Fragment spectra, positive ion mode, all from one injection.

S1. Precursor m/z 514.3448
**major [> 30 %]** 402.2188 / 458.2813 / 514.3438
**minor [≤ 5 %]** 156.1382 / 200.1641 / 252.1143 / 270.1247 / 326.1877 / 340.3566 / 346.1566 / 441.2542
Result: Tentative composition C31H49NO3P+. This ion alone may not settle the call. Confidence 0.66. RT 37.6 min.
Peaks: m/z 326.1877 C17H29NO3P+; m/z 402.2188 C23H33NO3P+; m/z 458.2813 C27H41NO3P+ (loss of C4H8); m/z 514.3438 precursor

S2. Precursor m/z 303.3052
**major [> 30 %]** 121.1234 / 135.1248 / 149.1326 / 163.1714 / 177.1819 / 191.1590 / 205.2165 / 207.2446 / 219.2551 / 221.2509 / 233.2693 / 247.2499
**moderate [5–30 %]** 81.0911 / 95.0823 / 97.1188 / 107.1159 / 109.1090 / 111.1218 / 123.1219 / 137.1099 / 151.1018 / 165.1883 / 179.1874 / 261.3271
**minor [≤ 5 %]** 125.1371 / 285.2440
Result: Tentative composition C22H39+. Much of the strong signal is not assigned to this ion. RT 37.7 min.

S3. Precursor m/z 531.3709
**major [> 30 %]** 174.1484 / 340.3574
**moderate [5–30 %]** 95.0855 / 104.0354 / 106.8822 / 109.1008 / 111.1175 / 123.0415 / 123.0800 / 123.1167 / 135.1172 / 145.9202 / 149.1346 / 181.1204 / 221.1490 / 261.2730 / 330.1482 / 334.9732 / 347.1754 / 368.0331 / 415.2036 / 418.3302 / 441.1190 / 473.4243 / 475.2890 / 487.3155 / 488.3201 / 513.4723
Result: Fragments with one fitting formula: 135.1172 C10H15+, 123.1167 C9H15+, 111.1175 C8H15+, 109.1008 C8H13+, 95.0855 C7H11+. RT 37.6 min.

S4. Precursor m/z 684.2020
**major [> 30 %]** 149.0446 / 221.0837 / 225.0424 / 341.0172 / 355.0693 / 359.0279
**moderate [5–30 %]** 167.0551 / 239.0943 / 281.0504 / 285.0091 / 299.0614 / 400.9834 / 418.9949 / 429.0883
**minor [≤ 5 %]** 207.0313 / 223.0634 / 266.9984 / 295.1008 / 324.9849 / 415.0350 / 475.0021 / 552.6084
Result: Reads as siloxane background ion. Confidence 0.95. RT 36.5 min.

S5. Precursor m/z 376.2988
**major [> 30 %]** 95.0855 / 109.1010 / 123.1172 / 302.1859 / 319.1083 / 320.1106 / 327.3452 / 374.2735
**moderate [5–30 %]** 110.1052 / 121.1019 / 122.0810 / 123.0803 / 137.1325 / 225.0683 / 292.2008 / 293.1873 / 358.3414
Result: Fragments with one fitting formula: 137.1325 C10H17+, 123.1172 C9H15+, 122.0810 C4H12NO3+, 121.1019 C9H13+, 109.1010 C8H13+, 95.0855 C7H11+. RT 37.7 min.

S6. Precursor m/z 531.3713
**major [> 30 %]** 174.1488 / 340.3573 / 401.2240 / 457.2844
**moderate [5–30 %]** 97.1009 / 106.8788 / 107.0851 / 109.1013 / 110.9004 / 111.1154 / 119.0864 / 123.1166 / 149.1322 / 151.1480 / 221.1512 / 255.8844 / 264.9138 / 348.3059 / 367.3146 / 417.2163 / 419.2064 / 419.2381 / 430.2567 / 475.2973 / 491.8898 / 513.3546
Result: Fragments with one fitting formula: 151.1480 C11H19+, 149.1322 C11H17+, 123.1166 C9H15+, 119.0864 C9H11+, 109.1013 C8H13+, 107.0851 C8H11+, 97.1009 C7H13+. RT 36.6 min.

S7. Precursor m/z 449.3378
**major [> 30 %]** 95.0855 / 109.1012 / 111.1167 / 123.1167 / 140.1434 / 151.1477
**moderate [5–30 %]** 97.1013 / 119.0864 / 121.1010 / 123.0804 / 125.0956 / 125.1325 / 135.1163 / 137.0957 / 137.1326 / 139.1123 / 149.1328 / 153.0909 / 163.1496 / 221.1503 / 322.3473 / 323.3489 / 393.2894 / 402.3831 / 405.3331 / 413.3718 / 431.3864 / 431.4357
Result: Fragments with one fitting formula: 151.1477 C11H19+, 149.1328 C11H17+, 140.1434 C9H18N+, 139.1123 C9H15O+, 137.1326 C10H17+, 135.1163 C10H15+, 125.1325 C9H17+, 123.1167 C9H15+, 121.1010 C9H13+, 119.0864 C9H11+, 111.1167 C8H15+, 109.1012 C8H13+, 97.1013 C7H13+, 95.0855 C7H11+. Ranked ion formulas (unconfirmed): C26H45N2O4+ (score 0.49, explains 82%). RT 38.6 min.

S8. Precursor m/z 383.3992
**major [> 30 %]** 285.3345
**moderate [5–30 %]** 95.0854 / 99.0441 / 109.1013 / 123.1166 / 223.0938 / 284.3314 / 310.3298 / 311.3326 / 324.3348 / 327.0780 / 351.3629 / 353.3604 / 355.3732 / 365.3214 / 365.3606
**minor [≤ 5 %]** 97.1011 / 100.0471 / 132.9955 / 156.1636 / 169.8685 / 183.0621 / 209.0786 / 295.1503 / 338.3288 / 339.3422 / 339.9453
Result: Fragments with one fitting formula: 123.1166 C9H15+, 109.1013 C8H13+, 95.0854 C7H11+. RT 38.2 min.

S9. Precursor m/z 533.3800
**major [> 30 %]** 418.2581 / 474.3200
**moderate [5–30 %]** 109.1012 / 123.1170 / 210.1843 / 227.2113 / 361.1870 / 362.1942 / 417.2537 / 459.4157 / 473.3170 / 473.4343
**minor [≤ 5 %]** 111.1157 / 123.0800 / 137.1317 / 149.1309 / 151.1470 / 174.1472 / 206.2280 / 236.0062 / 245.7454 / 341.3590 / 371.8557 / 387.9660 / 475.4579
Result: Fragments with one fitting formula: 123.1170 C9H15+, 109.1012 C8H13+. RT 36.9 min.

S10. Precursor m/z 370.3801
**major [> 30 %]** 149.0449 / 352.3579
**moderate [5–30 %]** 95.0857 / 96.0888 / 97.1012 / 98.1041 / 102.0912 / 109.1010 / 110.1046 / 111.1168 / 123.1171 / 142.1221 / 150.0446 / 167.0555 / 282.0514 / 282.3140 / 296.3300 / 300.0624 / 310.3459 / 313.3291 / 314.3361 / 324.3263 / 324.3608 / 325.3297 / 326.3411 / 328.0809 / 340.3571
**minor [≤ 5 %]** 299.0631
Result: Tentative composition C22H48N3O+. A better scan would help confirm this. RT 38.7 min.

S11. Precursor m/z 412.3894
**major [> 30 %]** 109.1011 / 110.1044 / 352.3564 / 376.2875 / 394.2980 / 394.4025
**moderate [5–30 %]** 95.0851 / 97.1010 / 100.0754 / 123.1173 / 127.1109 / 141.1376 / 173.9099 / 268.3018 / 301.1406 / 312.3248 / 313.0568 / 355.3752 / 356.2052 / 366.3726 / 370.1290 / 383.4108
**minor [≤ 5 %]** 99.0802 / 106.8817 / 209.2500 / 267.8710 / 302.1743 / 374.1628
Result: Fragments with one fitting formula: 141.1376 C8H17N2+, 123.1173 C9H15+, 109.1011 C8H13+, 97.1010 C7H13+, 95.0851 C7H11+. RT 37.9 min.

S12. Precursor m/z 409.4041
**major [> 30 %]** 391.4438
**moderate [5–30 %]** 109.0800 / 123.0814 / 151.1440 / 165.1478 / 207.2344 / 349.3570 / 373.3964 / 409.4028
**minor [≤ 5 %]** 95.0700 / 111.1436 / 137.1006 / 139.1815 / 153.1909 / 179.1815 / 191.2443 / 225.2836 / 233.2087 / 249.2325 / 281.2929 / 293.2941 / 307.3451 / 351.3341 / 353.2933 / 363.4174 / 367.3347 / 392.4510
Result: Ion formula C27H53O2+; adduct and structure open. A better scan would help confirm this. Much of the strong signal is not assigned to this ion. RT 36.4 min.

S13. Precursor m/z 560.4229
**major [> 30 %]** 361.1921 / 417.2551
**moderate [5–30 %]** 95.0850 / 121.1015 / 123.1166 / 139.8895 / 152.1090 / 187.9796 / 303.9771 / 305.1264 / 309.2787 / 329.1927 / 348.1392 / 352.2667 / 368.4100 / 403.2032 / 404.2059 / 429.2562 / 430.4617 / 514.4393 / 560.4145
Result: Fragments with one fitting formula: 123.1166 C9H15+, 121.1015 C9H13+, 95.0850 C7H11+. RT 36.6 min.

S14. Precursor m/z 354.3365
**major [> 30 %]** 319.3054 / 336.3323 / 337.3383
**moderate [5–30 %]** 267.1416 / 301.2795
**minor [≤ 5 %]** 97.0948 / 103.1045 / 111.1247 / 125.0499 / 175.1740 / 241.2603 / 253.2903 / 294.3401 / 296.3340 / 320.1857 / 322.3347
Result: Tentative composition C22H44NO2+. Much of the strong signal is not assigned to this ion. RT 37.9 min.

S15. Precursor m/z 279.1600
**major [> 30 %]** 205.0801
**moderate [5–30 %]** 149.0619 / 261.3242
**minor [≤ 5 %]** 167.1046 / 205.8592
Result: Ion formula C16H23O4+; adduct and structure open. A better scan would help confirm this. Much of the strong signal is not assigned to this ion. RT 38.2 min.

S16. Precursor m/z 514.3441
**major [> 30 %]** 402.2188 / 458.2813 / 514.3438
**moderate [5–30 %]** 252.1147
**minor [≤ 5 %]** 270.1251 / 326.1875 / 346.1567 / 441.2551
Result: Neutral losses: C4H8 to 458.2813. Ranked ion formulas (unconfirmed): C31H49NO3P+ (score 0.14, explains 100%). RT 36.4 min.

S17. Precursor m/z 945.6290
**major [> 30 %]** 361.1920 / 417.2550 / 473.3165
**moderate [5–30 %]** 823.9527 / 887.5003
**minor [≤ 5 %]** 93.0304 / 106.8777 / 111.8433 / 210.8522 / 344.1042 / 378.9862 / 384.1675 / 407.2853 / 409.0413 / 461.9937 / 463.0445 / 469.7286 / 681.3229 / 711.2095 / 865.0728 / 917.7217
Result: Tentative composition C58H91O6P2+. Confidence 0.65. RT 37.2 min.
Chance of each structure for C29H45O3P [2M+H]+: 0.29 bis(2,4-ditert-butylphenyl) methyl phosphite, COP(Oc1ccc(C(C)(C)C)cc1C(C)(C)C)Oc1ccc(C(C)(C)C)cc1C(C)(C)C; 0.11 CC(C)(C)c1ccc(OP(C)(=O)Oc2ccc(C(C)(C)C)cc2C(C)(C)C)c(C(C)(C)C)c1; 0.60 something else

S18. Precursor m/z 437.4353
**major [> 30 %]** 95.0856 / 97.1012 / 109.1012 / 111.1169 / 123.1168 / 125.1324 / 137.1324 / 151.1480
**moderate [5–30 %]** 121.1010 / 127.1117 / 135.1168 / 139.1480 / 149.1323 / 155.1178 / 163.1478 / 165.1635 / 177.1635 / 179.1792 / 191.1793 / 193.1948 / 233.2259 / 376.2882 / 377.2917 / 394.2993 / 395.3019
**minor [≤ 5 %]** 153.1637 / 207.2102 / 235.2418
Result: Likely formula C29H56O2 ([M+H]+, ion C29H57O2+). Confidence 0.86. RT 37.7 min.
Peaks: m/z 95.0856 C7H11+; m/z 97.1012 C7H13+; m/z 109.1012 C8H13+; m/z 111.1169 C8H15+; m/z 121.1010 C9H13+; m/z 123.1168 C9H15+; m/z 125.1324 C9H17+; m/z 127.1117 C8H15O+; m/z 135.1168 C10H15+; m/z 137.1324 C10H17+; m/z 139.1480 C10H19+; m/z 149.1323 C11H17+; m/z 151.1480 C11H19+; m/z 153.1637 C11H21+; m/z 163.1478 C12H19+; m/z 165.1635 C12H21+; m/z 177.1635 C13H21+; m/z 179.1792 C13H23+; m/z 191.1793 C14H23+; m/z 193.1948 C14H25+; m/z 207.2102 C15H27+; m/z 233.2259 C17H29+

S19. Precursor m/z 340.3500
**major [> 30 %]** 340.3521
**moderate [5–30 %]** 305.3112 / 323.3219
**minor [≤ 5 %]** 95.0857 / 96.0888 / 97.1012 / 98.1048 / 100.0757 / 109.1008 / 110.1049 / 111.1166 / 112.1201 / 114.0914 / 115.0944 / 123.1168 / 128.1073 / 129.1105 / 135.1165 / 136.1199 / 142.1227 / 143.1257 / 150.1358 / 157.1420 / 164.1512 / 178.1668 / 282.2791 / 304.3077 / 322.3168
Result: Neutral losses: NH3 to 323.3219, H2O + NH3 to 305.3112. Fragments with one fitting formula: 135.1165 C10H15+, 123.1168 C9H15+, 111.1166 C8H15+, 109.1008 C8H13+, 97.1012 C7H13+, 95.0857 C7H11+. RT 37.5 min.

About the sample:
Species: Homo sapiens
MS platform: LTQ Orbitrap Velos
Preparation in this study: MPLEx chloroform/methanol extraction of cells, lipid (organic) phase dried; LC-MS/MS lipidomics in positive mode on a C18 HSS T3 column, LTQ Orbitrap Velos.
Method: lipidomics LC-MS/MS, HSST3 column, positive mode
Time: 36 h
Treatment: mock infection (control)
Material: primary lung fibroblasts
Dataset: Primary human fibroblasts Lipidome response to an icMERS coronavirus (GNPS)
